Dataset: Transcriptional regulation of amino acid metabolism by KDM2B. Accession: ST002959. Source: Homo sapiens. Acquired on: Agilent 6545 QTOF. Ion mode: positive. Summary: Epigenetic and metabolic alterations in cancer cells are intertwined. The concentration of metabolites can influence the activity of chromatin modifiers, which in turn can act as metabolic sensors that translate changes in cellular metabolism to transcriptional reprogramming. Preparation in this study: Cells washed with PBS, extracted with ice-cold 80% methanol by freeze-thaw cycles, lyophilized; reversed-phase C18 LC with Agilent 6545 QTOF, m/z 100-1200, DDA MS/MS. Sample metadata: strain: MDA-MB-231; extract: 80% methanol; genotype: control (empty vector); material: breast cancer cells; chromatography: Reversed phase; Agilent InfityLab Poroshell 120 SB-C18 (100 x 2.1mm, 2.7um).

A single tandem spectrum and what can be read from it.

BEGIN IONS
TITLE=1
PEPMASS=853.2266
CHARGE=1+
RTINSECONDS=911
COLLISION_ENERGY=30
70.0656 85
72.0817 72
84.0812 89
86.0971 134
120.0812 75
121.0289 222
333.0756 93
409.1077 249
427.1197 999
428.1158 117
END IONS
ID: The ion at 427.1197 would be the monomer if this is a proton-bound dimer. Low-mass fragments fit 120.0812 C8H10N+, 86.0971 C5H12N+, 84.0812 C5H10N+, 70.0656 C4H8N+.
